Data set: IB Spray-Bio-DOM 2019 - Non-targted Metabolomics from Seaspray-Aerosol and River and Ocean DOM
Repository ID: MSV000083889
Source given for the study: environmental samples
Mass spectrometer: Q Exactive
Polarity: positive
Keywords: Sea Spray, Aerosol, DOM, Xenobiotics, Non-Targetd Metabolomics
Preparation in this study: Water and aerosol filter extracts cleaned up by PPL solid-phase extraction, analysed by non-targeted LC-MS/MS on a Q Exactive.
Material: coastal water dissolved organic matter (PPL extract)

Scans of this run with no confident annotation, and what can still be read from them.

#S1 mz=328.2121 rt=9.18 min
139.0391 64 C7H7O3+
149.0962 10 C10H13O+
153.0548 3
158.1177 7 C8H16NO2+
181.0497 99
191.1069 5
199.0602 100 C9H11O5+
209.1174 28 C12H17O3+
293.1752 6 C17H25O4+
328.2114 4 precursor
Annotation: C17H30NO5+; most likely C17H26O5 as [M+NH4]+. No structure assigned. (p = 0.87)

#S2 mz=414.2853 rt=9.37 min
83.0493 7 C5H7O+
101.0599 8 C5H9O2+
107.0492 18 C7H7O+
149.0599 17 C9H9O2+
163.1118 12 C11H15O+
219.1747 17 C15H23O+
267.1230 100
285.1336 51 C14H21O6+
323.1857 21
341.1968 11 C18H29O6+
Annotation: Composition C22H40NO6+; not identified further. (p = 0.99)

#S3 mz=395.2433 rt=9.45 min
83.0494 3
95.0856 3
107.0857 3
109.1012 2
119.0855 3
159.1170 2
163.1119 9 C11H15O+
203.1069 14 C13H15O2+
259.1696 100 C17H23O2+
265.1048 18
Annotation: C22H35O6+; most likely C22H34O6 as [M+H]+. No structure assigned. (p = 0.89)

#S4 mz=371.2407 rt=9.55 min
89.0598 13 C4H9O2+
95.0855 12 C7H11+
109.1014 11 C8H13+
121.1012 11 C9H13+
133.1012 11 C10H13+
240.2322 14
268.2636 13
327.1934 11
353.1735 11
371.2408 100 precursor
Annotation: Tentative composition C18H36NaO6+. This ion alone may not settle the call. (p = 0.83)

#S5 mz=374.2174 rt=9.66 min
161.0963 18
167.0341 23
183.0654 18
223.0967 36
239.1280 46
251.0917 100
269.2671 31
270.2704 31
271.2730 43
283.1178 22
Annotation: C18H32NO7+; most likely C18H28O7 as [M+NH4]+. No structure assigned. Some main peaks are unassigned, so the spectrum may be mixed.

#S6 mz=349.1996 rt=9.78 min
81.0702 4 C6H9+
91.0543 11 C7H7+
95.0857 5 C7H11+
107.0856 4 C8H11+
119.0856 4 C9H11+
133.1014 4 C10H13+
159.1170 4 C12H15+
185.1542 11 C11H21O2+
331.1917 5
349.2000 100 precursor
Annotation: Tentative composition C18H30NaO5+. This ion alone may not settle the call. (p = 0.71)

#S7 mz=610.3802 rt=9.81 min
97.1012 9 C7H13+
107.0857 7 C8H11+
125.0964 12 C8H13O+
184.0731 7
197.1177 5 C11H17O3+
203.1269 5
215.1281 72 C11H19O4+
229.1438 100 C12H21O4+
259.1547 7 C13H23O5+
391.2323 7 C19H35O8+
Annotation: Tentative composition C29H56NO12+. (p = 0.56)

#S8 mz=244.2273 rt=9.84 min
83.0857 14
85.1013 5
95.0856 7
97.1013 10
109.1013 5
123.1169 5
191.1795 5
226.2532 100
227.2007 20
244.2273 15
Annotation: Composition C14H30NO2+; not identified further. Some main peaks are unassigned, so the spectrum may be mixed.

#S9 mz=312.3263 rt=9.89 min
85.0650 5 C5H9O+
127.1118 49 C8H15O+
155.1433 7 C10H19O+
184.2060 3 C12H26N+
186.1603 19
186.2221 5 C12H28N+
209.1171 4
210.1207 7
238.1144 6
312.3264 100 precursor
Annotation: Composition C20H42NO+; not identified further. A better scan would help confirm this. (p = 0.97)

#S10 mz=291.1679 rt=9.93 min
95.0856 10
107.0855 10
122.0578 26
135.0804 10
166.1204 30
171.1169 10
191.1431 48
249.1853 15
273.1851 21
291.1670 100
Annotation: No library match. No formula scored well. Low-mass fragments fit 135.0804 C9H11O+, 107.0855 C8H11+, 95.0856 C7H11+.

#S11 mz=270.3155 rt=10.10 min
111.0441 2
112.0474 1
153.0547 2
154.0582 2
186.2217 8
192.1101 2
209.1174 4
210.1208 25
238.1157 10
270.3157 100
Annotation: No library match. No formula scored well.

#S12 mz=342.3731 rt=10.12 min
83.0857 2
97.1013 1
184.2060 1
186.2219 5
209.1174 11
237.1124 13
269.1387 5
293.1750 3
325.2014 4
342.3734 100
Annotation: Composition C22H48NO+; not identified further. A better scan would help confirm this.

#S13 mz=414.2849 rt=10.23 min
147.1170 17 C11H15+
165.1276 27 C11H17O+
175.1119 18 C12H15O+
193.1226 24 C12H17O2+
221.1174 52 C13H17O3+
235.1695 24 C15H23O2+
249.1852 83 C16H25O2+
267.1959 57 C16H27O3+
277.1802 100
295.1907 41 C17H27O4+
Annotation: C22H40NO6+; most likely C22H36O6 as [M+NH4]+. No structure assigned. (p = 0.93)

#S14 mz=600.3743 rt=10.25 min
104.1070 13
109.1013 50 C8H13+
155.1067 17 C9H15O2+
209.1173 33 C12H17O3+
237.1125 100 C13H17O4+
273.1698 16 C14H25O5+
293.1749 41 C17H25O4+
344.1920 29 C13H30NO9+
411.2394 11 C22H35O7+
565.3382 57 C31H49O9+
Annotation: Tentative composition C31H54NO10+. (p = 0.84)

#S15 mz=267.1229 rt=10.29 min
98.9843 100
115.0391 9 C5H7O3+
155.0704 16 C8H11O3+
179.1068 13 C11H15O2+
189.0910 8 C12H13O2+
193.1228 11 C12H17O2+
207.1018 97 C12H15O3+
211.1332 36 C12H19O3+
235.0967 69 C13H15O4+
235.1696 8
Annotation: C14H19O5+; most likely C14H18O5 as [M+H]+. No structure assigned. (p = 0.88)

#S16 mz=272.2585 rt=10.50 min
81.0701 15 C6H9+
85.1014 17 C6H13+
90.0551 25 C3H8NO2+
95.0856 27 C7H11+
109.1013 16 C8H13+
226.1671 8
240.2328 14 C15H30NO+
254.2474 24 C16H32NO+
255.2321 63 C16H31O2+
272.2590 100 precursor
Annotation: [M+H]+ of C16H33NO2; a weak lead is Myristoyl Ethanolamide, CCCCCCCCCCCCCC(=O)NCCO or something close to it. (p = 0.60).
Chance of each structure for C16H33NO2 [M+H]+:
Myristoyl Ethanolamide, CCCCCCCCCCCCCC(=O)NCCO: 60%
N-(3-hydroxypropyl)tridecanamide, CCCCCCCCCCCCC(=O)NCCCO: 8%
not listed: 32%

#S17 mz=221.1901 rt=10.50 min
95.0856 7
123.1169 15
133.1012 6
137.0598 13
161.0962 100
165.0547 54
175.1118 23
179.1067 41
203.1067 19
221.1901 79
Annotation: C15H25O+; most likely C15H24O as [M+H]+. No structure assigned. Some main peaks are unassigned, so the spectrum may be mixed.

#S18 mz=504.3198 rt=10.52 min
85.1013 21 C6H13+
89.0598 100 C4H9O2+
95.0857 7 C7H11+
133.0859 57 C6H13O3+
177.1123 12 C8H17O4+
239.1490 25 C10H23O6+
257.2478 8 C16H33O2+
313.2740 8 C19H37O3+
341.2694 8 C20H37O4+
407.3370 92 C22H47O6+
Annotation: Likely C12-alkyl-5-ethoxy-sulfate, CCCCCCCCCCCCOCCOCCOCCOCCOCCOS(=O)(=O)O or a close isomer (C22H46O9S, [M+NH4]+). (p = 0.73).
Chance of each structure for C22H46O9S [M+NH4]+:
C12-alkyl-5-ethoxy-sulfate, CCCCCCCCCCCCOCCOCCOCCOCCOCCOS(=O)(=O)O: 73%
not listed: 27%

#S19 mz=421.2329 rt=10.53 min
95.0856 4 C7H11+
107.0857 4 C8H11+
109.1013 4 C8H13+
146.9819 31 C2H5NaO4P+
199.1693 3 C12H23O2+
203.0444 5 C6H13NaO4P+
221.0553 10 C6H15NaO5P+
321.1441 28 C12H27NaO6P+
341.2666 11 C18H38NaO4+
421.2328 100 precursor
Annotation: [M+Na]+ of C18H39O7P, probably Tri(butoxyethyl)phosphate, CCCCOCCOP(=O)(OCCOCCCC)OCCOCCCC. Class: Organic phosphoric acids and derivatives. (p = 0.77).
Chance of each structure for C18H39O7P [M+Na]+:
Tri(butoxyethyl)phosphate, CCCCOCCOP(=O)(OCCOCCCC)OCCOCCCC: 77%
tris(6-hydroxyhexyl) phosphate, O=P(OCCCCCCO)(OCCCCCCO)OCCCCCCO: 6%
tris[2-(2-methylpropoxy)ethyl] phosphate, CC(C)COCCOP(=O)(OCCOCC(C)C)OCCOCC(C)C: 4%
not listed: 13%

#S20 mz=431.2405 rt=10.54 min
81.0701 1 C6H9+
95.0855 1 C7H11+
107.0857 1 C8H11+
119.0857 1 C9H11+
121.1013 1 C9H13+
133.1010 1 C10H13+
210.0080 5
212.0049 3
375.1783 11 C19H28NaO6+
431.2402 100 precursor
Annotation: Tentative composition C23H36NaO6+. (p = 0.57)

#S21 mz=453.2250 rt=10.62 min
95.0855 3 C7H11+
107.0857 2 C8H11+
109.1011 3 C8H13+
227.2007 10 C14H27O2+
228.2043 15
291.1204 11 C14H20NaO5+
331.1879 8 C18H28NaO4+
355.2272 3 C23H31O3+
371.1627 2
453.2226 100 precursor
Annotation: Tentative composition C25H34NaO6+. (p = 0.57)

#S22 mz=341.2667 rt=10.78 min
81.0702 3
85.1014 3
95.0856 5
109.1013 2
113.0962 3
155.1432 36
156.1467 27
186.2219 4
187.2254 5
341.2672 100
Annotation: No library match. No formula scored well. Low-mass fragments fit 113.0962 C7H13O+, 109.1013 C8H13+, 95.0856 C7H11+, 85.1014 C6H13+, 81.0702 C6H9+.

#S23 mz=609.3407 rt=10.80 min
81.0702 1
109.1013 1
317.1731 4
333.1678 15 C17H26NaO5+
441.1541 1
497.2153 12 C26H34NaO8+
551.2991 2
553.2780 100 C30H42NaO8+
Annotation: Tentative composition C34H50NaO8+. (p = 0.62)

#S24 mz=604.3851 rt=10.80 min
89.0598 10
133.0861 8
181.0497 10 C9H9O4+
191.1069 7 C12H15O2+
209.1175 48 C12H17O3+
237.1125 100 C13H17O4+
293.1751 54 C17H25O4+
457.2225 9
475.2336 8 C26H35O8+
513.2856 21
Annotation: C34H54NO8+; most likely C34H50O8 as [M+NH4]+. No structure assigned. (p = 0.88)

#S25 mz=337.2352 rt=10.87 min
81.0700 4 C6H9+
85.1015 5 C6H13+
89.0599 19
90.0631 5
95.0857 5 C7H11+
109.1012 5 C8H13+
151.0968 19 C6H15O4+
152.1001 10
221.1538 15
337.2362 100 precursor
Annotation: Tentative composition C18H34NaO4+. This ion alone may not settle the call. (p = 0.74)

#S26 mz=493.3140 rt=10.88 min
81.0701 4 C6H9+
87.0442 4 C4H7O2+
95.0856 8 C7H11+
109.1014 5 C8H13+
227.2006 6 C14H27O2+
285.2415 4
303.1936 5 C17H28NaO3+
335.2199 26 C18H32NaO4+
413.3240 16
493.3170 100 precursor
Annotation: Tentative composition C26H46NaO7+. (p = 0.56)

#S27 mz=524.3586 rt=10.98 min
141.0911 19 C8H13O2+
181.0499 11 C9H9O4+
197.1540 25 C12H21O2+
209.1176 43 C12H17O3+
237.1126 100 C13H17O4+
241.2161 9 C15H29O2+
255.2322 10 C16H31O2+
264.2691 10 C18H34N+
293.1752 43 C17H25O4+
311.1858 24 C17H27O5+
Annotation: C29H50NO7+; most likely C29H46O7 as [M+NH4]+. No structure assigned. (p = 0.74)

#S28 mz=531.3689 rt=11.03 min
191.1071 9 C12H15O2+
233.1540 13 C15H21O2+
277.1804 23 C17H25O3+
285.1493 9 C18H21O3+
299.2012 9 C20H27O2+
341.2117 24 C22H29O3+
359.2224 16 C22H31O4+
425.2691 13
443.2799 100 C27H39O5+
499.3427 92 C31H47O5+
Annotation: C32H51O6+; most likely C32H50O6 as [M+H]+. No structure assigned. (p = 0.74)

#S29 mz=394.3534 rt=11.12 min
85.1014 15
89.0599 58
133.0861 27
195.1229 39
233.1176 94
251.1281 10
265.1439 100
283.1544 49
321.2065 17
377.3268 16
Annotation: C21H48NO5+; most likely C21H44O5 as [M+NH4]+. No structure assigned. Some main peaks are unassigned, so the spectrum may be mixed.

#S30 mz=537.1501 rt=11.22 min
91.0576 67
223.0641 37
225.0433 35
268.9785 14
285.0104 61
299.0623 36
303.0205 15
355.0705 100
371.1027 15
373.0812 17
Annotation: Likely siloxane background ion. (p = 0.95)

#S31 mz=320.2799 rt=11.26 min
75.0444 3
85.1014 4
103.0392 46 C4H7O3+
117.0548 100 C5H9O3+
135.0654 42 C5H11O4+
303.2537 9 C17H35O4+
Annotation: [M+NH4]+ of C17H34O4; a weak lead is methyl 2-(2-dodecoxyethoxy)acetate, CCCCCCCCCCCCOCCOCC(=O)OC or something close to it. (p = 0.50).
Chance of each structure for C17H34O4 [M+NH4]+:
methyl 2-(2-dodecoxyethoxy)acetate, CCCCCCCCCCCCOCCOCC(=O)OC: 42%
not listed: 58%

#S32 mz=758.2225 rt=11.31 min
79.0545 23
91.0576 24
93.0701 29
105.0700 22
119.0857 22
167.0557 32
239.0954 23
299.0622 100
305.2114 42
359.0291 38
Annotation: Likely siloxane background ion. A better scan would help confirm this. (p = 0.93)

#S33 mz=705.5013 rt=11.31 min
83.0850 2
85.0760 3
85.1014 23 C6H13+
327.0786 92 C18H16O4P+
355.0700 3
356.0694 3
453.2195 52 C27H34O4P+
579.2727 3
579.3607 60 C36H52O4P+
705.4990 100 precursor
Annotation: Tentative composition C45H70O4P+. (p = 0.67).
Chance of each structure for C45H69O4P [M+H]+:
tris(2-nonylphenyl) phosphate, CCCCCCCCCc1ccccc1OP(=O)(Oc1ccccc1CCCCCCCCC)Oc1ccccc1CCCCCCCCC: 9%
tris[2-(7-methyloctyl)phenyl] phosphate, CC(C)CCCCCCc1ccccc1OP(=O)(Oc1ccccc1CCCCCCC(C)C)Oc1ccccc1CCCCCCC(C)C: 7%
tris(4-nonylphenyl) phosphate, CCCCCCCCCc1ccc(OP(=O)(Oc2ccc(CCCCCCCCC)cc2)Oc2ccc(CCCCCCCCC)cc2)cc1: 7%
CCCCCCC(C)(C)c1ccc(OP(=O)(Oc2ccc(C(C)(C)CCCCCC)cc2)Oc2ccc(C(C)(C)CCCCCC)cc2)cc1 (in silico): 4%
not listed: 73%

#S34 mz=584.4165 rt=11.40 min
83.0495 7 C5H7O+
89.0598 4
181.0497 9 C9H9O4+
191.1068 4 C12H15O2+
209.1175 40 C12H17O3+
237.1124 100 C13H17O4+
293.1751 53 C17H25O4+
355.1757 9 C18H27O7+
411.2384 30 C22H35O7+
549.3796 12 C32H53O7+
Annotation: C32H58NO8+; most likely C32H54O8 as [M+NH4]+. No structure assigned. (p = 0.84)
